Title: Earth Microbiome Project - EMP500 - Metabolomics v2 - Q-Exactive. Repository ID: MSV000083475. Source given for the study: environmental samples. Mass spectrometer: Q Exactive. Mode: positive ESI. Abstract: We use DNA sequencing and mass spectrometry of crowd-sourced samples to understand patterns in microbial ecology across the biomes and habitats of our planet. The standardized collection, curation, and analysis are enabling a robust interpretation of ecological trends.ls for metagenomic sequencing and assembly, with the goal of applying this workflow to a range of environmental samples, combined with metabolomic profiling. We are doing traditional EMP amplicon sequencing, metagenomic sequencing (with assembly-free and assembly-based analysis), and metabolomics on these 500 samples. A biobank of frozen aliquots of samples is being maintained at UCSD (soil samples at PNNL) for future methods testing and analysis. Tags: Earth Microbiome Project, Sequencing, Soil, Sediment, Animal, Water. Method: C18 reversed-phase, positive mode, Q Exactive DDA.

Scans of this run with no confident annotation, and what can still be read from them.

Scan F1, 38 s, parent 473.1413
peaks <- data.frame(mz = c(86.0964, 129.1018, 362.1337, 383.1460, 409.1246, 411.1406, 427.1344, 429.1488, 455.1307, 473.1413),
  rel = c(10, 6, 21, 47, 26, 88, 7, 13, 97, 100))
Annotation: Candidate ion formulas, none certain: C19H25N2O12+ (80% of fragment height). If right, neutral C19H24N2O12, [M+H]+. Assuming C19H25N2O12+: fragment formulas: 455.1307 C19H23N2O11+, 429.1488 C18H25N2O10+, 427.1344 C18H23N2O10+, 411.1406 C18H23N2O9+, 409.1246 C18H21N2O9+, 383.1460 C17H23N2O8+, 129.1018 C6H13N2O+, 86.0964 C5H12N+. Neutral losses: H2O to 455.1307, CH2O2 + H2O to 409.1246.

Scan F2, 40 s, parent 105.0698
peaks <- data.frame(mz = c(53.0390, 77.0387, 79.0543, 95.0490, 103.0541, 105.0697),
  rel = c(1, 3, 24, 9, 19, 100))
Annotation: The ion is C8H9+.

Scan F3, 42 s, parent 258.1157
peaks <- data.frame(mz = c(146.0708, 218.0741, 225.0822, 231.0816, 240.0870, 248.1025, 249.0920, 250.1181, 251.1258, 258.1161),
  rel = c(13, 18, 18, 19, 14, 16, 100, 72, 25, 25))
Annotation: Tentative composition C12H20NO3S+. Another ion of the same compound would help confirm this. Much of the strong signal is not assigned to this ion.

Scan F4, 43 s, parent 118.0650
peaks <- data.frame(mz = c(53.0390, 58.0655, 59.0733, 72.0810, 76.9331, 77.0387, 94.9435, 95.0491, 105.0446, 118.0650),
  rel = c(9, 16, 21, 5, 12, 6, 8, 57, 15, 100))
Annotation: The ion is C8H8N+.

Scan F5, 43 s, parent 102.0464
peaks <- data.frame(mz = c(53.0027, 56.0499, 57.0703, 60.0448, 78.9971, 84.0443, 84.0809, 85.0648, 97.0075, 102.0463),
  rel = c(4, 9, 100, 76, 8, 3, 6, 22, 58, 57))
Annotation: Not annotated.

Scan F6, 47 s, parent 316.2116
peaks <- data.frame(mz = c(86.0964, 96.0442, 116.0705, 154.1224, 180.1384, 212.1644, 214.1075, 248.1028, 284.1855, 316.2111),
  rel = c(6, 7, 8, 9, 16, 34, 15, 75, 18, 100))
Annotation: Tentative composition C16H30NO5+.
Peak assignments: m/z 86.0964 C5H12N+; m/z 96.0442 C5H6NO+; m/z 116.0705 C5H10NO2+; m/z 154.1224 C9H16NO+; m/z 180.1384 C11H18NO+; m/z 212.1644 C12H22NO2+; m/z 214.1075 C10H16NO4+; m/z 284.1855 C15H26NO4+; m/z 316.2111 precursor

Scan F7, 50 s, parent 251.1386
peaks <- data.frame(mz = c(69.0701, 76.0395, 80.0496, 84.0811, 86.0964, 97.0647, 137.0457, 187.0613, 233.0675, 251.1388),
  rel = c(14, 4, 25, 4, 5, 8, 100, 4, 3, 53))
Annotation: The ion is C13H19N2O3+. This scan alone may not settle the call.

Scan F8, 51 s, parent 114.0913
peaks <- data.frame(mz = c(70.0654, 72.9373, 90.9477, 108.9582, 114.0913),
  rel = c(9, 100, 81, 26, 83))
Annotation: Tentative composition C6H12NO+. Much of the strong signal is not assigned to this ion.

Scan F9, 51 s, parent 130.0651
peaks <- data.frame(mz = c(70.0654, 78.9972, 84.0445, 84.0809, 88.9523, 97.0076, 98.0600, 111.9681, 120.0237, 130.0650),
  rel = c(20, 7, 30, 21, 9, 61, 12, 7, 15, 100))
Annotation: Tentative composition C9H8N+. May be an in-source fragment. Much of the strong signal is not assigned to this ion.

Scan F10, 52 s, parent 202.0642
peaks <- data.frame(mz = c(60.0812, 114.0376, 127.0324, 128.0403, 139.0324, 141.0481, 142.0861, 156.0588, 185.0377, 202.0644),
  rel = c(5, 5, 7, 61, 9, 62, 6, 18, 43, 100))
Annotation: [M+H]+ of C7H11N3O2S; best candidate, uncertain: Ovothiol A, Cn1cnc(S)c1CC(N)C(=O)O. Class: Carboxylic acids and derivatives.
Peak assignments: m/z 60.0812 C3H10N+; m/z 114.0376 C5H8NS+; m/z 127.0324 C5H7N2S+; m/z 139.0324 C6H7N2S+; m/z 141.0481 C6H9N2S+; m/z 142.0861 C7H12NO2+; m/z 156.0588 C6H10N3S+; m/z 185.0377 C7H9N2O2S+; m/z 202.0644 precursor
Ranked candidates for C7H11N3O2S [M+H]+: Ovothiol A, Cn1cnc(S)c1CC(N)C(=O)O: 0.53; Cn1cnc(CC(N)C(=O)O)c1S: 0.09; Cn1c(CC(N)C(=O)O)c[nH]c1=S: 0.05; none of these: 0.33

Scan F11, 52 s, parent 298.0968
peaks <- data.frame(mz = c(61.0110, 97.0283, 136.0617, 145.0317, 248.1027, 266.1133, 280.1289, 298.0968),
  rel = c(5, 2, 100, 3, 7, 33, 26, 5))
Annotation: Tentatively 5'-methylthioadenosine, CSCC1OC(n2cnc3c(N)ncnc32)C(O)C1O or a related isomer (C11H15N5O3S, [M+H]+).
Peak assignments: m/z 61.0110 C2H5S+; m/z 136.0617 C5H6N5+; m/z 298.0968 precursor
Ranked candidates for C11H15N5O3S [M+H]+: 5'-methylthioadenosine, CSCC1OC(n2cnc3c(N)ncnc32)C(O)C1O: 0.47; none of these: 0.53

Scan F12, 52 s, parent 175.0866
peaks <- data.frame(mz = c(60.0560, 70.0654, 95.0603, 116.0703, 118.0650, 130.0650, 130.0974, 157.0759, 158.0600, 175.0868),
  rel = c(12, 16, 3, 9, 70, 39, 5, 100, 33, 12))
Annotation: [M+H]+ of C10H10N2O; best candidate, uncertain: 2-amino-1-(1H-indol-3-yl)ethanone, NCC(=O)c1c[nH]c2ccccc12.
Peak assignments: m/z 70.0654 C4H8N+; m/z 118.0650 C8H8N+; m/z 130.0650 C9H8N+; m/z 157.0759 C10H9N2+; m/z 158.0600 C10H8NO+; m/z 175.0868 precursor
Ranked candidates for C10H10N2O [M+H]+: 2-amino-1-(1H-indol-3-yl)ethanone, NCC(=O)c1c[nH]c2ccccc12: 0.67; none of these: 0.33

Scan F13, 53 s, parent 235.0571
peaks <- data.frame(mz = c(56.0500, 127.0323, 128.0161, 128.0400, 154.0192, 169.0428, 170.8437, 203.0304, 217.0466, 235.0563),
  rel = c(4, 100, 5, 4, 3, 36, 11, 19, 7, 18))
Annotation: Candidate ion formulas, none certain: C8H15N2O2S2+ (92% of fragment height). If right, neutral C8H14N2O2S2, [M+H]+. Assuming C8H15N2O2S2+: peaks explained: 217.0466 C8H13N2OS2+, 203.0304 C7H11N2OS2+, 169.0428 C7H9N2OS+, 128.0161 C5H6NOS+, 127.0323 C5H7N2S+. Neutral losses: CH4O to 203.0304.

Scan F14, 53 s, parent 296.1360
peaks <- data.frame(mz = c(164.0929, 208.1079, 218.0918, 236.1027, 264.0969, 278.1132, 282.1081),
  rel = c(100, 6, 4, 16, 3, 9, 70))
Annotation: Neutral losses: C5H8O4 to 164.0929. Fragments with one fitting formula: 164.0929 C7H10N5+.

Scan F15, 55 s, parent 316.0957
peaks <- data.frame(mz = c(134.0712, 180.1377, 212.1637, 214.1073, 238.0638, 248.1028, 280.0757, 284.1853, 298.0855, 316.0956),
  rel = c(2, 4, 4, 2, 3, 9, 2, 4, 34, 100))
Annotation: Candidate ion formulas, none certain: C12H18N3O5S+ (88% of fragment height). If right, neutral C12H17N3O5S, [M+H]+. Assuming C12H18N3O5S+: assigned ions: 298.0855 C12H16N3O4S+, 280.0757 C12H14N3O3S+, 248.1028 C12H14N3O3+, 238.0638 C10H12N3O2S+, 214.1073 C10H16NO4+, 180.1377 C11H18NO+, 134.0712 C7H8N3+. Neutral losses: H2O to 298.0855.

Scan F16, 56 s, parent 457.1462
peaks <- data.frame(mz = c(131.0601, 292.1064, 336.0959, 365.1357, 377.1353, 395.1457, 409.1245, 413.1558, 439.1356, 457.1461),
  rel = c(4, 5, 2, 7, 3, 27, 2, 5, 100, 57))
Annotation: Neutral losses: H2O to 439.1356.

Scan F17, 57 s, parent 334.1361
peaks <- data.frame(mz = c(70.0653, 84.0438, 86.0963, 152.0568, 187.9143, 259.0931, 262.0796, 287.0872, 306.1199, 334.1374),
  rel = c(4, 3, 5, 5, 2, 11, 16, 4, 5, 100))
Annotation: Fragments with one fitting formula: 86.0963 C5H12N+, 84.0438 C4H6NO+, 70.0653 C4H8N+.

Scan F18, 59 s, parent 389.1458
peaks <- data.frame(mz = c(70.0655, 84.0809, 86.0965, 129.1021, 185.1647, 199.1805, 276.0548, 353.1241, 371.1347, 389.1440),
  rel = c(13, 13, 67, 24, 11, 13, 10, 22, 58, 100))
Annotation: Neutral losses: H2O to 371.1347, 2 H2O to 353.1241. Fragments with one fitting formula: 129.1021 C6H13N2O+, 86.0965 C5H12N+, 84.0809 C5H10N+, 70.0655 C4H8N+.

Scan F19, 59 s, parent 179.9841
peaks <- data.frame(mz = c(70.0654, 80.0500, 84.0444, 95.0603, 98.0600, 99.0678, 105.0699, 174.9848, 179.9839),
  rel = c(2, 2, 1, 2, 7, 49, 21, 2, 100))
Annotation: Not annotated.

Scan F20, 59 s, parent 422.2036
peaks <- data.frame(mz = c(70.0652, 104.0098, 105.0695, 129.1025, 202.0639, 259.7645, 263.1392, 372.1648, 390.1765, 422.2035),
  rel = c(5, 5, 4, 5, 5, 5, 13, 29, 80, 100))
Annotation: Candidate ion formulas, none certain: C19H28N5O6+ (80% of fragment height). Neutral losses: CH4O to 390.1765. Fragments with one fitting formula: 129.1025 C6H13N2O+, 105.0695 C8H9+, 70.0652 C4H8N+.

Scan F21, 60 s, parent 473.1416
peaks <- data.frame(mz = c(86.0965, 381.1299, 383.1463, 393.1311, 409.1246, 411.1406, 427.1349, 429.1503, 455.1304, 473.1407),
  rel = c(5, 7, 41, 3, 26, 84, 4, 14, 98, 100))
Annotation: Tentative composition C22H26NaO10+.
Peak assignments: m/z 381.1299 C20H22NaO6+; m/z 383.1463 C20H24NaO6+; m/z 409.1246 C21H22NaO7+; m/z 411.1406 C21H24NaO7+; m/z 427.1349 C21H24NaO8+; m/z 429.1503 C21H26NaO8+; m/z 455.1304 C22H24NaO9+; m/z 473.1407 precursor

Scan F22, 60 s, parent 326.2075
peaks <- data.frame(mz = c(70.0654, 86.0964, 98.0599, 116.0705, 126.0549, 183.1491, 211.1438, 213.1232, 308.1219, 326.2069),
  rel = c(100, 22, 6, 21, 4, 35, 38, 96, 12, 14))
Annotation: Tentatively Ile-Pro-Pro, CCC(C)C(N)C(=O)N1CCCC1C(=O)N1CCCC1C(=O)O or a related isomer (C16H27N3O4, [M+H]+). Class: Polypeptides.
Peak assignments: m/z 70.0654 C4H8N+; m/z 86.0964 C5H12N+; m/z 98.0599 C5H8NO+; m/z 116.0705 C5H10NO2+; m/z 126.0549 C6H8NO2+; m/z 183.1491 C10H19N2O+; m/z 211.1438 C11H19N2O2+; m/z 213.1232 C10H17N2O3+; m/z 326.2069 precursor
Ranked candidates for C16H27N3O4 [M+H]+: Ile-Pro-Pro, CCC(C)C(N)C(=O)N1CCCC1C(=O)N1CCCC1C(=O)O: 0.57; Leu-Pro-Pro, CC(C)CC(N)C(=O)N1CCCC1C(=O)N1CCCC1C(=O)O: 0.13; none of these: 0.30

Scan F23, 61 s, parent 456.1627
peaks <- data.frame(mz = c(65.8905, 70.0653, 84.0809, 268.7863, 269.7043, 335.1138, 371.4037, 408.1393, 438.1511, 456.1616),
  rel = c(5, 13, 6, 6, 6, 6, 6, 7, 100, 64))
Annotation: Neutral losses: H2O to 438.1511. Fragments with one fitting formula: 84.0809 C5H10N+, 70.0653 C4H8N+.

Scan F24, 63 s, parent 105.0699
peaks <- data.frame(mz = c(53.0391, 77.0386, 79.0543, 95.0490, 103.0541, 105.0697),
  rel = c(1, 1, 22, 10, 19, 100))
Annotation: The ion is C8H9+.

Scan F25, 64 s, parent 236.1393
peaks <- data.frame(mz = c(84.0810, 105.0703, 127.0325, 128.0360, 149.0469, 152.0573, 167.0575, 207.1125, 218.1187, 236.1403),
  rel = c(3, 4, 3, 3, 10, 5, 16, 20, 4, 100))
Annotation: Fragments with one fitting formula: 105.0703 C8H9+, 84.0810 C5H10N+.

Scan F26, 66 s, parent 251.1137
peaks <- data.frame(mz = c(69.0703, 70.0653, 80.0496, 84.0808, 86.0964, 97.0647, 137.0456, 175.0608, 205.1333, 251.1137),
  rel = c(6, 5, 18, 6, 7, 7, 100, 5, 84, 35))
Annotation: Likely formula C11H14N4O3 ([M+H]+, ion C11H15N4O3+).
Peak assignments: m/z 69.0703 C5H9+; m/z 70.0653 C4H8N+; m/z 80.0496 C5H6N+; m/z 84.0808 C5H10N+; m/z 86.0964 C5H12N+; m/z 97.0647 C6H9O+; m/z 137.0456 C5H5N4O+; m/z 175.0608 C8H7N4O+; m/z 251.1137 precursor

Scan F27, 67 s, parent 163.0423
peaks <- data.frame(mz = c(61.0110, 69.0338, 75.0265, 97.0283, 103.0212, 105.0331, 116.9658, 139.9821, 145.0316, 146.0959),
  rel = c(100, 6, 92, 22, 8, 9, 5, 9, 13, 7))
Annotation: [M+H]+ of C6H10O3S; best candidate, uncertain: 5-methylsulfanyl-3-oxopentanoic acid, CSCCC(=O)CC(=O)O.
Peak assignments: m/z 61.0110 C2H5S+; m/z 69.0338 C4H5O+; m/z 75.0265 C3H7S+; m/z 97.0283 C5H5O2+; m/z 103.0212 C4H7OS+; m/z 145.0316 C6H9O2S+
Ranked candidates for C6H10O3S [M+H]+: 5-methylsulfanyl-3-oxopentanoic acid, CSCCC(=O)CC(=O)O: 0.55; 1,2-dihydroxy-5-(methylthio)pent-1-en-3-one, CSCCC(=O)C(O)=CO: 0.13; none of these: 0.32

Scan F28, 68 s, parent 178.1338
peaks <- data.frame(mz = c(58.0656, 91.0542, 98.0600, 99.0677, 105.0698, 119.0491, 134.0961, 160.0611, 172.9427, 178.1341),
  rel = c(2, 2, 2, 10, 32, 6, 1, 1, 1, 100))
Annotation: Tentative composition C10H16N3+. The call may need more than this one scan.
Peak assignments: m/z 58.0656 C3H8N+; m/z 91.0542 C7H7+; m/z 105.0698 C8H9+; m/z 134.0961 C9H12N+; m/z 178.1341 precursor
Ranked candidates for C10H15N3 [M+H]+: Bethanidine, CN=C(NC)NCc1ccccc1: 0.23; none of these: 0.77

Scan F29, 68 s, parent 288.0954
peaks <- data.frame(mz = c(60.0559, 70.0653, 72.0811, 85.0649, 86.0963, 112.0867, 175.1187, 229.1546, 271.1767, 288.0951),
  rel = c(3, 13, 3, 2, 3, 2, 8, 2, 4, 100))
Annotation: Likely formula C12H15N3O4 ([M+Na]+, ion C12H15N3NaO4+). Another ion of the same compound would help confirm this.
Peak assignments: m/z 70.0653 C4H8N+; m/z 72.0811 C4H10N+; m/z 85.0649 C5H9O+; m/z 86.0963 C5H12N+; m/z 112.0867 C5H10N3+; m/z 288.0951 precursor

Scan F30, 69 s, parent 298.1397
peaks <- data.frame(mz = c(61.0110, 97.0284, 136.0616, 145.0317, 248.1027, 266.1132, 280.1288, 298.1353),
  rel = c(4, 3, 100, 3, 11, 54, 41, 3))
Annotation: Neutral losses: H2O to 280.1288, CH4O to 266.1132. Fragments with one fitting formula: 136.0616 C5H6N5+.

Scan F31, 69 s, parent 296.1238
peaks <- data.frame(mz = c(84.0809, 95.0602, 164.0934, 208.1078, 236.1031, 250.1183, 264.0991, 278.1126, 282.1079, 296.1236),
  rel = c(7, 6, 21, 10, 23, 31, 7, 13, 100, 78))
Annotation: Tentative composition C13H18N3O5+. This scan alone may not settle the call.
Peak assignments: m/z 84.0809 C5H10N+; m/z 95.0602 C5H7N2+; m/z 164.0934 C9H12N2O+•; m/z 208.1078 C10H14N3O2+; m/z 236.1031 C11H14N3O3+; m/z 250.1183 C12H16N3O3+; m/z 278.1126 C13H16N3O4+; m/z 282.1079 C12H16N3O5+; m/z 296.1236 precursor

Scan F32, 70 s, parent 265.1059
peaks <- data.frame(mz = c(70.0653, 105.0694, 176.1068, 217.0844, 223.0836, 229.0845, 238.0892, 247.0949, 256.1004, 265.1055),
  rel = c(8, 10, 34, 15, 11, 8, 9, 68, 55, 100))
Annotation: Neutral losses: H2O to 247.0949, 2 H2O to 229.0845. Fragments with one fitting formula: 105.0694 C8H9+, 70.0653 C4H8N+.

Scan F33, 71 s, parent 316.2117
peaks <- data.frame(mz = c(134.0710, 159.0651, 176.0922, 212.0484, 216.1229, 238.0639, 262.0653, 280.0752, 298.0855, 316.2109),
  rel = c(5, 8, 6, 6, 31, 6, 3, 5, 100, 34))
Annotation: Tentative composition C16H30NO5+.

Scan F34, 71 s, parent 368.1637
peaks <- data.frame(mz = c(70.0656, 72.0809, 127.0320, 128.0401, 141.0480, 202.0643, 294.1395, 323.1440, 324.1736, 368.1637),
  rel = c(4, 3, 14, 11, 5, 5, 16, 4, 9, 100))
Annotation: Candidate ion formulas, none certain: C17H26N3O4S+ (81% of fragment height). Neutral losses: CO2 to 324.1736. Fragments with one fitting formula: 72.0809 C4H10N+, 70.0656 C4H8N+.
